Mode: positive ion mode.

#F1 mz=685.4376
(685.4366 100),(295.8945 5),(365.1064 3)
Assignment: Best ion formula, uncertain: C42H63NaO4P+. Another ion of the same compound would help confirm this. RT = 11.7 min

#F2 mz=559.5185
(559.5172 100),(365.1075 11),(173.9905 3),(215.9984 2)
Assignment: Best ion formula, uncertain: C34H68N2NaO2+. Another ion of the same compound would help confirm this. RT = 11.9 min

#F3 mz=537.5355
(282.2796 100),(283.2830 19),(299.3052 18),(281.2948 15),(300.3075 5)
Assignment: The ion is C34H69N2O2+. A better scan would help confirm this. RT = 12.0 min

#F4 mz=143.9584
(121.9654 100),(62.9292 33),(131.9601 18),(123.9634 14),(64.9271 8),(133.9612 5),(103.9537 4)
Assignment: Reads as inorganic or metal-containing ion. (p = 0.80). RT = 12.3 min

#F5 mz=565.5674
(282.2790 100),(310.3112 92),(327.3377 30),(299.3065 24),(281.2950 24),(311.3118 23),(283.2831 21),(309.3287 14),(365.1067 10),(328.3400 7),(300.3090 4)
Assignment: Best ion formula, uncertain: C36H73N2O2+. This spectrum alone may not be enough to confirm it. RT = 13.1 min

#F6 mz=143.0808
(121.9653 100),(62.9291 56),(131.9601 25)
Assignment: Best ion formula, uncertain: C6H11N2O2+. Much of the strong signal is not assigned to this ion. RT = 13.1 min

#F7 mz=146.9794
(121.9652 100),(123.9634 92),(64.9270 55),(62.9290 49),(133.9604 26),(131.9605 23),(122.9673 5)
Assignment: Reads as inorganic or metal-containing ion. (p = 0.80). RT = 13.1 min

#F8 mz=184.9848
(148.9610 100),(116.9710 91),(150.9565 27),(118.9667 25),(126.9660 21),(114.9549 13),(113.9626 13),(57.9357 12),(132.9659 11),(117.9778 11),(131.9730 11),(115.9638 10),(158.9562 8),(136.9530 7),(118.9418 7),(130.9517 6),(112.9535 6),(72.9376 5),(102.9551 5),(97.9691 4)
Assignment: Reads as inorganic or metal-containing ion. (p = 0.80). RT = 13.2 min

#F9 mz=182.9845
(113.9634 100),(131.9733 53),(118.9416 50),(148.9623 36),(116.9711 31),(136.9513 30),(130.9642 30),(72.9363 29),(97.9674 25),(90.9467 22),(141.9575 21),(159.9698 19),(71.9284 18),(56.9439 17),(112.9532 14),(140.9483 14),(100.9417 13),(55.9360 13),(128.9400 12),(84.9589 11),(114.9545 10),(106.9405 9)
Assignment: Reads as inorganic or metal-containing ion. (p = 0.80). RT = 13.3 min

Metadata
Source given for the study: food metagenome
Instrument: maXis
Preparation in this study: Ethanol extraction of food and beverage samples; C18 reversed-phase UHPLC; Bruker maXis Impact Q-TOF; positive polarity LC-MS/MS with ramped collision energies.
Extract: ethanol
Method: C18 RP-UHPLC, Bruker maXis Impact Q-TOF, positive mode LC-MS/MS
Material: food and beverage
Title: Global Foodomics dataset 3500
MassIVE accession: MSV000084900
